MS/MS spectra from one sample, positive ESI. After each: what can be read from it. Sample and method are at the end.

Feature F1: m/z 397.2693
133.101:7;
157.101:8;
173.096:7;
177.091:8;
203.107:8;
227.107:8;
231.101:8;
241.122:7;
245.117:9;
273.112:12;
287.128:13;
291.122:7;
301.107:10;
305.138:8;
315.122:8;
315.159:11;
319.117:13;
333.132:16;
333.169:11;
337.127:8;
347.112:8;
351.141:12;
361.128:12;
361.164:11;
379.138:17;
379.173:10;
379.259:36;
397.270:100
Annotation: Precursor loses H2O to 379.259. Fragments with one fitting formula: 157.101 C12H13+, 133.101 C10H13+. Retention 4.7 min.

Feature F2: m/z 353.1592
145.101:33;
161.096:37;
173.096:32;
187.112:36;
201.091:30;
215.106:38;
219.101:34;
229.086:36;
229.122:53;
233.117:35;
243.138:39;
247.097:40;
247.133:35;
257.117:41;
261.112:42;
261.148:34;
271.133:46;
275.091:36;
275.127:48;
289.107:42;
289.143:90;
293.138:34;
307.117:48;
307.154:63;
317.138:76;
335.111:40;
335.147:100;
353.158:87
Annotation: Precursor loses CH2O2 + H2O to 289.143, C6H12O6 to 173.096. Fragments with one fitting formula: 173.096 C12H13O+, 145.101 C11H13+. Retention 4.7 min.

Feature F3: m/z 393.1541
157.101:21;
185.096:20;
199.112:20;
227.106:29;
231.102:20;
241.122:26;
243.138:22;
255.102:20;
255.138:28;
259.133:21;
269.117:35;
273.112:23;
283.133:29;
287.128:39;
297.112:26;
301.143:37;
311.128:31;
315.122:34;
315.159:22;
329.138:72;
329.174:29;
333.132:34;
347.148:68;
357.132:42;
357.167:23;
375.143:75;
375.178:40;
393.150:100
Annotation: Precursor loses C6H10O5 to 231.102. Fragments with one fitting formula: 157.101 C12H13+. Retention 4.7 min.

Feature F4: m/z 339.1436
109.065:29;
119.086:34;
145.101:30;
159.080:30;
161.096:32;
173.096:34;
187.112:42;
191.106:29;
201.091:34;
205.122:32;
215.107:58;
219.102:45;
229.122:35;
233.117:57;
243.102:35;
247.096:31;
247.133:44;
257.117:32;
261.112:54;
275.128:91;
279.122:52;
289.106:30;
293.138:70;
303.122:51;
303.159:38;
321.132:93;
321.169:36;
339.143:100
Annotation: Likely formula C17H22O7 ([M+H]+, ion C17H23O7+). Retention 4.7 min.
Peaks: 109.065: C7H9O+; 119.086: C9H11+; 145.101: C11H13+; 159.080: C11H11O+; 161.096: C11H13O+; 173.096: C12H13O+; 187.112: C13H15O+; 191.106: C12H15O2+; 201.091: C13H13O2+; 205.122: C13H17O2+; 215.107: C14H15O2+; 219.102: C13H15O3+; 229.122: C15H17O2+; 233.117: C14H17O3+; 243.102: C15H15O3+ loss of C2H8O4; 247.096: C14H15O4+ loss of C3H8O3; 247.133: C15H19O3+ loss of C2H4O4; 257.117: C16H17O3+ loss of CH6O4; 261.112: C15H17O4+ loss of C2H6O3; 275.128: C16H19O4+ loss of CH2O2 + H2O; 279.122: C15H19O5+ loss of C2H4O2; 293.138: C16H21O5+ loss of CH2O2; 339.143: precursor

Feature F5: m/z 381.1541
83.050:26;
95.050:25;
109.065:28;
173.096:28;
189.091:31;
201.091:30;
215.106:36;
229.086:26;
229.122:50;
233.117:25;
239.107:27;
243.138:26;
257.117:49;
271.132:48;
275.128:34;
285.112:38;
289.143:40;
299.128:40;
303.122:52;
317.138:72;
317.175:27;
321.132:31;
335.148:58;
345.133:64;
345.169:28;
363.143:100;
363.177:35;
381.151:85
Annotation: Precursor loses C6H12O6 to 201.091. Fragments with one fitting formula: 173.096 C12H13O+, 109.065 C7H9O+, 95.050 C6H7O+, 83.050 C5H7O+. Retention 4.8 min.

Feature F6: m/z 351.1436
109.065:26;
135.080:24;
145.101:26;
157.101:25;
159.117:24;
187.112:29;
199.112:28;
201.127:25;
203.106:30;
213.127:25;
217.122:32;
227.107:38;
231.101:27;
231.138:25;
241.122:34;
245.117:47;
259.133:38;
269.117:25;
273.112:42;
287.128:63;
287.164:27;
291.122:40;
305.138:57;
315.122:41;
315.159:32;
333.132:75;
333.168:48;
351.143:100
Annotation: Likely formula C18H22O7 ([M+H]+, ion C18H23O7+). Retention 4.8 min.
Peaks: 109.065: C7H9O+; 135.080: C9H11O+; 145.101: C11H13+; 157.101: C12H13+; 159.117: C12H15+; 187.112: C13H15O+; 199.112: C14H15O+; 201.127: C14H17O+; 203.106: C13H15O2+; 213.127: C15H17O+; 217.122: C14H17O2+; 227.107: C15H15O2+; 231.101: C14H15O3+; 231.138: C15H19O2+; 241.122: C16H17O2+; 245.117: C15H17O3+; 259.133: C16H19O3+ loss of C2H4O4; 269.117: C17H17O3+ loss of CH6O4; 273.112: C16H17O4+ loss of C2H6O3; 287.128: C17H19O4+ loss of CH2O2 + H2O; 351.143: precursor

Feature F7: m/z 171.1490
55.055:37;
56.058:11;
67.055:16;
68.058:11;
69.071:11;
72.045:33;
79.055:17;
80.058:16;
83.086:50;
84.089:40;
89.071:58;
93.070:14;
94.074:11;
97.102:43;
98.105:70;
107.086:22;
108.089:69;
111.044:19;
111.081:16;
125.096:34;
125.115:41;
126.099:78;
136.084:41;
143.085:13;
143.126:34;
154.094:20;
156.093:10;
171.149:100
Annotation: The ion is C9H19N2O+. A better scan would help confirm this. Retention 4.8 min.

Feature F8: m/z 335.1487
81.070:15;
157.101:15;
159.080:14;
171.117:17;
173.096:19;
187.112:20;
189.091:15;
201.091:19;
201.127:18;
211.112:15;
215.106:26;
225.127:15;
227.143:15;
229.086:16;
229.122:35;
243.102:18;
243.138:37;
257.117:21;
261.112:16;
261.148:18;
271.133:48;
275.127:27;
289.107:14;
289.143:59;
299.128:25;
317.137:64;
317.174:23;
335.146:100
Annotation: Precursor loses 2 H2O to 299.128, CH2O2 to 289.143, CH2O2 + H2O to 271.133, C6H10O5 to 173.096. Fragments with one fitting formula: 173.096 C12H13O+, 81.070 C6H9+. Retention 4.9 min.

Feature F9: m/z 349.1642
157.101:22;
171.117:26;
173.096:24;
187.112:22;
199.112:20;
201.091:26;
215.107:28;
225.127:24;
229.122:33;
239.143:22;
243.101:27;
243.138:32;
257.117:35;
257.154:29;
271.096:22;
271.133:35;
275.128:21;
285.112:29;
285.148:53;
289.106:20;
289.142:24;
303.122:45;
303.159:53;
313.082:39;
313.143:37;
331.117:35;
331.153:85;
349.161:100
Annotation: Precursor loses CH2O2 + H2O to 285.148, C6H10O5 to 187.112. Fragments with one fitting formula: 173.096 C12H13O+, 171.117 C13H15+. Retention 4.9 min.

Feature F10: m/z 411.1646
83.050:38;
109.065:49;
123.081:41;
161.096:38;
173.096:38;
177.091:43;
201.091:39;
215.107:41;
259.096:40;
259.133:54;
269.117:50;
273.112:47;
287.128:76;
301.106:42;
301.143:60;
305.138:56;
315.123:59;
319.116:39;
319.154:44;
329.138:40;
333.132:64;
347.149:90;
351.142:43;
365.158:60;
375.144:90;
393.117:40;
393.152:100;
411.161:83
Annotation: Likely formula C20H26O9 ([M+H]+, ion C20H27O9+). Retention 4.9 min.
Peaks: 83.050: C5H7O+; 109.065: C7H9O+; 123.081: C8H11O+; 161.096: C11H13O+; 173.096: C12H13O+; 177.091: C11H13O2+; 201.091: C13H13O2+; 215.107: C14H15O2+; 259.096: C15H15O4+; 259.133: C16H19O3+; 269.117: C17H17O3+; 273.112: C16H17O4+; 287.128: C17H19O4+; 315.123: C18H19O5+ loss of C2H8O4; 329.138: C19H21O5+ loss of CH6O4; 347.149: C19H23O6+ loss of CH2O2 + H2O; 375.144: C20H23O7+ loss of 2 H2O

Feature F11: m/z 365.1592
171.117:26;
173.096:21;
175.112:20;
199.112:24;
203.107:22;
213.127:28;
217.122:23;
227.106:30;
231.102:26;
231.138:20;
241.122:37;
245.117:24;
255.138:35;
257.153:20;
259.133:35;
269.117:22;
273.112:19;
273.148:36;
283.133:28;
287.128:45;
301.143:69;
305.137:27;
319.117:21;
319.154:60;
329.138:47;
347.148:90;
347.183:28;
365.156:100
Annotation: Precursor loses CH2O2 + H2O to 301.143, C6H10O5 to 203.107. Retention 5.0 min.

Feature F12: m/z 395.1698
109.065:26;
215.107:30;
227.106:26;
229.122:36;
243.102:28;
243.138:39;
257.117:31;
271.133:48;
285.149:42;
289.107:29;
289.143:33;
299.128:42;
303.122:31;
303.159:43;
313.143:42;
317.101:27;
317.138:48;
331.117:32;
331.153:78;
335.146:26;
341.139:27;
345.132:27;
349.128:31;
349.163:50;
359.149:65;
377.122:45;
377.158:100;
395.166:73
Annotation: Precursor loses 3 H2O to 341.139, C6H12O6 to 215.107. Fragments with one fitting formula: 109.065 C7H9O+. Retention 5.0 min.

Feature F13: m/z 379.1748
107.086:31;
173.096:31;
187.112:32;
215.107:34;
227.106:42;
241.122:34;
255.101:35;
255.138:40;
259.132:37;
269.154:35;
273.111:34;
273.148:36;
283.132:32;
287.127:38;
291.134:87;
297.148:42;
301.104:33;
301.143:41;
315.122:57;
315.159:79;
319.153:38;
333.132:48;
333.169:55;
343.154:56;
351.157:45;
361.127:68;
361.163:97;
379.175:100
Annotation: The ion is C20H27O7+. A better scan would help confirm this. Retention 5.0 min.

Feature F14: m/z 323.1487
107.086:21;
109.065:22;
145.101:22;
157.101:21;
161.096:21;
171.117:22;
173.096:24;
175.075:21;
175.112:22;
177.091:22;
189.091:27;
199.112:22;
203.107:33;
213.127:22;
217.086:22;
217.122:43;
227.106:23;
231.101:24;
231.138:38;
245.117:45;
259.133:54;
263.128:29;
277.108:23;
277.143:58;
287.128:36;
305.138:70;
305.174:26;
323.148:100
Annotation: Likely formula C17H22O6 ([M+H]+, ion C17H23O6+). Retention 5.0 min.
Peaks: 107.086: C8H11+; 109.065: C7H9O+; 145.101: C11H13+; 157.101: C12H13+; 161.096: C11H13O+; 171.117: C13H15+; 173.096: C12H13O+; 175.075: C11H11O2+; 175.112: C12H15O+; 177.091: C11H13O2+; 189.091: C12H13O2+; 199.112: C14H15O+; 203.107: C13H15O2+; 213.127: C15H17O+; 217.086: C13H13O3+; 217.122: C14H17O2+; 227.106: C15H15O2+ loss of C2H8O4; 231.101: C14H15O3+ loss of C3H8O3; 231.138: C15H19O2+ loss of C2H4O4; 245.117: C15H17O3+ loss of C2H6O3; 259.133: C16H19O3+ loss of CH2O2 + H2O; 263.128: C15H19O4+ loss of C2H4O2; 277.108: C15H17O5+ loss of C2H6O; 277.143: C16H21O4+ loss of CH2O2; 287.128: C17H19O4+ loss of 2 H2O; 323.148: precursor

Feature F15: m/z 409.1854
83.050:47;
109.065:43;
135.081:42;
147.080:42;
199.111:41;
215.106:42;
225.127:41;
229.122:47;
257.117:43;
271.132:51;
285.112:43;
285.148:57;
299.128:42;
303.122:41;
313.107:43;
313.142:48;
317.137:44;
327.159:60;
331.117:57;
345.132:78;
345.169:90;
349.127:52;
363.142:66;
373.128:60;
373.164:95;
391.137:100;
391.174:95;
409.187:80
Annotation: Best ion formula, uncertain: C21H29O8+. Retention 5.0 min.

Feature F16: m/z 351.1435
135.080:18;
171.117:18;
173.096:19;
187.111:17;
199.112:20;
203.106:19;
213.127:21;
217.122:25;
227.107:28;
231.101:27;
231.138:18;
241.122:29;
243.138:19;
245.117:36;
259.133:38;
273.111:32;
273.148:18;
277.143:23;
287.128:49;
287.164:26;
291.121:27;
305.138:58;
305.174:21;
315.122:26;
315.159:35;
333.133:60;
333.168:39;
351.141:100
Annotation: Precursor loses 2 H2O to 315.122, CH2O2 + H2O to 287.128, C2H2O3 to 277.143. Fragments with one fitting formula: 171.117 C13H15+, 135.080 C9H11O+. Retention 5.0 min.

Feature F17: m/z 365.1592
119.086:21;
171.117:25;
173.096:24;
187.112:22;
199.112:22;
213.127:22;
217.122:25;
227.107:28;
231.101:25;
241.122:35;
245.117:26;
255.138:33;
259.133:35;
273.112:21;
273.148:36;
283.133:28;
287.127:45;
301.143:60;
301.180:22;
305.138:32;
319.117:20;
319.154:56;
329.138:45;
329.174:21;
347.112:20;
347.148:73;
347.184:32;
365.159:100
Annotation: Likely formula C19H24O7 ([M+H]+, ion C19H25O7+). Retention 5.1 min.
Peaks: 119.086: C9H11+; 171.117: C13H15+; 173.096: C12H13O+; 187.112: C13H15O+; 199.112: C14H15O+; 213.127: C15H17O+; 217.122: C14H17O2+; 227.107: C15H15O2+; 231.101: C14H15O3+; 241.122: C16H17O2+; 245.117: C15H17O3+; 259.133: C16H19O3+; 273.148: C17H21O3+ loss of C2H4O4; 283.133: C18H19O3+ loss of CH6O4; 301.143: C18H21O4+ loss of CH2O2 + H2O; 329.138: C19H21O5+ loss of 2 H2O; 365.159: precursor

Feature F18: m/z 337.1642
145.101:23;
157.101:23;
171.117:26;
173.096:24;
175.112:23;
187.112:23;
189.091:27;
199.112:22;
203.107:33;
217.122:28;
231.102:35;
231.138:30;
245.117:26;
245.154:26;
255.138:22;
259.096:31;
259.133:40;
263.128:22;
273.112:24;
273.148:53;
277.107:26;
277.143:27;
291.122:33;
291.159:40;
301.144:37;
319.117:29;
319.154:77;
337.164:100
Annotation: Likely formula C18H24O6 ([M+H]+, ion C18H25O6+). Retention 5.1 min.
Peaks: 145.101: C11H13+; 157.101: C12H13+; 171.117: C13H15+; 173.096: C12H13O+; 175.112: C12H15O+; 187.112: C13H15O+; 189.091: C12H13O2+; 199.112: C14H15O+; 203.107: C13H15O2+; 217.122: C14H17O2+; 231.102: C14H15O3+; 231.138: C15H19O2+; 245.117: C15H17O3+ loss of C3H8O3; 245.154: C16H21O2+ loss of C2H4O4; 259.096: C15H15O4+ loss of C3H10O2; 259.133: C16H19O3+ loss of C2H6O3; 263.128: C15H19O4+ loss of C3H6O2; 273.112: C16H17O4+ loss of C2H8O2; 273.148: C17H21O3+ loss of CH2O2 + H2O; 277.143: C16H21O4+ loss of C2H4O2; 301.144: C18H21O4+ loss of 2 H2O; 337.164: precursor

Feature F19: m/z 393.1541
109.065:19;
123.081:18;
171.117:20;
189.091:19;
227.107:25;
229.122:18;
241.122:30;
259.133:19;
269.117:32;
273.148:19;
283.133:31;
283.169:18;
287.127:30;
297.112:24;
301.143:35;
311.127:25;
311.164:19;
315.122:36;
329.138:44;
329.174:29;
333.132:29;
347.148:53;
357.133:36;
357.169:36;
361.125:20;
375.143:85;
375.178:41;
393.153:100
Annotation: Likely formula C20H24O8 ([M+H]+, ion C20H25O8+). Retention 5.1 min.
Peaks: 109.065: C7H9O+; 123.081: C8H11O+; 171.117: C13H15+; 189.091: C12H13O2+; 227.107: C15H15O2+; 229.122: C15H17O2+; 241.122: C16H17O2+; 259.133: C16H19O3+; 269.117: C17H17O3+; 273.148: C17H21O3+; 283.133: C18H19O3+; 297.112: C18H17O4+ loss of C2H8O4; 301.143: C18H21O4+ loss of C2H4O4; 357.133: C20H21O6+ loss of 2 H2O; 393.153: precursor

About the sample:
Source given for the study: environmental samples
MS platform: QExactive+
Material: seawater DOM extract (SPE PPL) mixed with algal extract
Treatment: DOM plus high algal extract (45 ug)
Title: DOM LCMS Interlab Ring Trial - Lab 9
Repository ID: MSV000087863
